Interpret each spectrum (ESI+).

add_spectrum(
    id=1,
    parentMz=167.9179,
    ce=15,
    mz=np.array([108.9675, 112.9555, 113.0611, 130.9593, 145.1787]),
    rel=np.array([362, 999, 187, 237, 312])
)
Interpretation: Likely inorganic or metal-containing ion. A better scan would help confirm this. (p = 0.78). tR 4.5 min.

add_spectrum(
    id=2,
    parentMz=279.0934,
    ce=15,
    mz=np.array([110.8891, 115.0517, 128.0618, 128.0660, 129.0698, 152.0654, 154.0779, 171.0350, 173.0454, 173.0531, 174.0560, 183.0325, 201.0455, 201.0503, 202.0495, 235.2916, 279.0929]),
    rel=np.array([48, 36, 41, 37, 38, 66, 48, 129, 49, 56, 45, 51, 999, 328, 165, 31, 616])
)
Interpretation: [M+H]+ of C18H15OP; a weak lead is Triphenylphosphine oxide, O=P(c1ccccc1)(c1ccccc1)c1ccccc1 or something close to it. (p = 0.51). tR 4.4 min.
Possible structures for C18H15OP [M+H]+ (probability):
- Triphenylphosphine oxide, O=P(c1ccccc1)(c1ccccc1)c1ccccc1 (34%)
- other (66%)
Annotated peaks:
- 201.0455 C12H10OP+ (C6H6 lost)
- 279.0929 C18H16OP+ precursor

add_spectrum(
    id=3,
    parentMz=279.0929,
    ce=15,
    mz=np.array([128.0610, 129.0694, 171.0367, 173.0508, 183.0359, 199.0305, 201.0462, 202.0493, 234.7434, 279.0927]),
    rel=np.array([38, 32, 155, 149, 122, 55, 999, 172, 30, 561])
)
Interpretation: Likely Triphenylphosphine oxide, O=P(c1ccccc1)(c1ccccc1)c1ccccc1 or a close isomer (C18H15OP, [M+H]+). (p = 0.74). tR 4.7 min.
Possible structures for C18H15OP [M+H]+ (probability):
- Triphenylphosphine oxide, O=P(c1ccccc1)(c1ccccc1)c1ccccc1 (36%)
- other (64%)
Annotated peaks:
- 199.0305 C12H8OP+ (C6H8 lost)
- 201.0462 C12H10OP+ (C6H6 lost)
- 279.0927 C18H16OP+ precursor

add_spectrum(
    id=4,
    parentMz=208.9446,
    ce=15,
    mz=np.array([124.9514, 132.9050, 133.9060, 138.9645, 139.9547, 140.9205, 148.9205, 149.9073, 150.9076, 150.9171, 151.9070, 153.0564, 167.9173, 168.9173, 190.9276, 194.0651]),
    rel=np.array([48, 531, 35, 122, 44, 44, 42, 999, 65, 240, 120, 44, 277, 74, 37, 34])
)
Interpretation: Likely inorganic or metal-containing ion. (p = 0.80). tR 4.2 min.

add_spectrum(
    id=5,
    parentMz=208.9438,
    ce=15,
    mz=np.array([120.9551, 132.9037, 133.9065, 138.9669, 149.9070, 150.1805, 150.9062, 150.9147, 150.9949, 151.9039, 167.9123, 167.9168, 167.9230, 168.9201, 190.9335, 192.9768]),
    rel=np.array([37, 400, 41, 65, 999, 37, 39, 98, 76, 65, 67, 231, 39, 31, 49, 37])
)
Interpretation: Likely inorganic or metal-containing ion. (p = 0.80). tR 5.1 min.

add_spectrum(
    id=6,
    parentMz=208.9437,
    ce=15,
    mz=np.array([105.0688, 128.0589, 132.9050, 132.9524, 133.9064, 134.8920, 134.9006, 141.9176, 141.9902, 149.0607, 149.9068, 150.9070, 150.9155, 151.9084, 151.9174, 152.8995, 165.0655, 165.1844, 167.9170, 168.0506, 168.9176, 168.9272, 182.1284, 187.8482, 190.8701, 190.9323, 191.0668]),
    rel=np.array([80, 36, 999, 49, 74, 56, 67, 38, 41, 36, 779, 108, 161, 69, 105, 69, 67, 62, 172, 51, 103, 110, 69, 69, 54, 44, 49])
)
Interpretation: Likely inorganic or metal-containing ion. (p = 0.80). tR 4.8 min.

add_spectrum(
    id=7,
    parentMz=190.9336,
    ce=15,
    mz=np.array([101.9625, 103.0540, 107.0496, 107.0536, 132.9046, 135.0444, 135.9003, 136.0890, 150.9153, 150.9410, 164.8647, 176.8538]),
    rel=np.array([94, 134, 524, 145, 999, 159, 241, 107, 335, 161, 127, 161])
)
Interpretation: No confident formula. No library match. tR 5.2 min.

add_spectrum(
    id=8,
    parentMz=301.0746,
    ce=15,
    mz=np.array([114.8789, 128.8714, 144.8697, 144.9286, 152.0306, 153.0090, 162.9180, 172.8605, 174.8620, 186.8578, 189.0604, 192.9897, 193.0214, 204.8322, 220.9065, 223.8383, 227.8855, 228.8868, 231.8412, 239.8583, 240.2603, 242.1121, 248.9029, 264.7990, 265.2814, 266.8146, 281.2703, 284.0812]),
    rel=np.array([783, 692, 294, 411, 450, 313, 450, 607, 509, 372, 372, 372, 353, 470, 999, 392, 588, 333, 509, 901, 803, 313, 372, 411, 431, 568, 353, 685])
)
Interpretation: Composition C18H15NaOP+; not identified further. This ion alone may not settle the call. Much of the strong signal is not assigned to this ion. tR 5.0 min.

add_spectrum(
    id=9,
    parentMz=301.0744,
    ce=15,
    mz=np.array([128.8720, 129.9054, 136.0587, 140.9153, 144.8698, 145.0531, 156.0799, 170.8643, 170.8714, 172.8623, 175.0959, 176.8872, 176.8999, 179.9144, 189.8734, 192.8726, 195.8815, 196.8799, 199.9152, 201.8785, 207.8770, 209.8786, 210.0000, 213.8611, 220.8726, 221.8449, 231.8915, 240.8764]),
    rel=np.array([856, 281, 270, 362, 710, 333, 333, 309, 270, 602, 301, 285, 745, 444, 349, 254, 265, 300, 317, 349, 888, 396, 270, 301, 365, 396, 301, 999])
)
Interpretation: Composition C18H15NaOP+; not identified further. This ion alone may not settle the call. Much of the strong signal is not assigned to this ion. tR 5.3 min.

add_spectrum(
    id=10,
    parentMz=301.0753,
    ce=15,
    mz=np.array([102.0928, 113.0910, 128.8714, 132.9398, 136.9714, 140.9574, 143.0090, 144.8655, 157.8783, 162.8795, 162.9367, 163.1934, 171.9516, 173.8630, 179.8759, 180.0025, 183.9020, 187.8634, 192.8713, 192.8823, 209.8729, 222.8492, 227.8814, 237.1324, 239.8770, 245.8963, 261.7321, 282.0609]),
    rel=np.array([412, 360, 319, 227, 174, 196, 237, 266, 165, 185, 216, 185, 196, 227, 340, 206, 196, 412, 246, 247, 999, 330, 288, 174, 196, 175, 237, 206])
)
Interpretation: Ion formula probably C18H15NaOP+. This ion alone may not settle the call. Much of the strong signal is not assigned to this ion. tR 4.3 min.

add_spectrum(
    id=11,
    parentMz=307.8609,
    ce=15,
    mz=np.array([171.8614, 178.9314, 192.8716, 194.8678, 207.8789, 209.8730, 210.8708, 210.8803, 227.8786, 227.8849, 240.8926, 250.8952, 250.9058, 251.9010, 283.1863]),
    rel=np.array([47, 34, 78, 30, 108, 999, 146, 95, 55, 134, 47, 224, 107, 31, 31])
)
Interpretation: Likely inorganic or metal-containing ion. (p = 0.80). tR 5.3 min.

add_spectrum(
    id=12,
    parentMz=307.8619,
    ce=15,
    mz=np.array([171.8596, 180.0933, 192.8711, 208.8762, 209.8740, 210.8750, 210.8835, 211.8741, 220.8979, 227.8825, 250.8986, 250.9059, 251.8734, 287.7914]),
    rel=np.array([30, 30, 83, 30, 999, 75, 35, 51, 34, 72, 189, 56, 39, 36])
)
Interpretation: Likely inorganic or metal-containing ion. (p = 0.80). tR 4.7 min.

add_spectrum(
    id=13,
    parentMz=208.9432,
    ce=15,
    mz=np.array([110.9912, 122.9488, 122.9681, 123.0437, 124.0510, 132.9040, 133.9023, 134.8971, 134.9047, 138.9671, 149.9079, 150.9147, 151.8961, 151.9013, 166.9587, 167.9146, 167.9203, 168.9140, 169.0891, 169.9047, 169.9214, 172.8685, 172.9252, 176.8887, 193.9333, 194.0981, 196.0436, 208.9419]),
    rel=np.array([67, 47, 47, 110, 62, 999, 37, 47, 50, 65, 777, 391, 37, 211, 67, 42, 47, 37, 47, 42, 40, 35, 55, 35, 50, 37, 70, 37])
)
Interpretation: Likely inorganic or metal-containing ion. (p = 0.80). tR 5.3 min.

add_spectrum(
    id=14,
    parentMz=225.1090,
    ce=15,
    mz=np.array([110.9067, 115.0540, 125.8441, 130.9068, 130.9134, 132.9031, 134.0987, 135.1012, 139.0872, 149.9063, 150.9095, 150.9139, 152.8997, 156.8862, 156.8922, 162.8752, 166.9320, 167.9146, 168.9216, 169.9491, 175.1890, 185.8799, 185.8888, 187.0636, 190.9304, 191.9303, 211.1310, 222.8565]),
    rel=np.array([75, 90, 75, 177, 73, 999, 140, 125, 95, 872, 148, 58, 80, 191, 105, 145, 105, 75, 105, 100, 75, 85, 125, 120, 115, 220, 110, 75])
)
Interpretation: No confident formula. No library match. The spectrum may be mixed. tR 5.5 min.

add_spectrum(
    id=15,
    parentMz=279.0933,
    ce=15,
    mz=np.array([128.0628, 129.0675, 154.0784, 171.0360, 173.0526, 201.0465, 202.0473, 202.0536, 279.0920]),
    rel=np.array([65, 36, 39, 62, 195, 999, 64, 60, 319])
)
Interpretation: [M+H]+ of C18H15OP; best candidate, uncertain: Triphenylphosphine oxide, O=P(c1ccccc1)(c1ccccc1)c1ccccc1. Likely class: Benzene and substituted derivatives. (p = 0.70). tR 5.0 min.
Possible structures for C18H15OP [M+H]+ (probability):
- Triphenylphosphine oxide, O=P(c1ccccc1)(c1ccccc1)c1ccccc1 (70%)
- other (30%)
Annotated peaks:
- 201.0465 C12H10OP+ (C6H6 lost)
- 279.0920 C18H16OP+ precursor

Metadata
Mass spectrometer: Waters SYNAPT G2-S
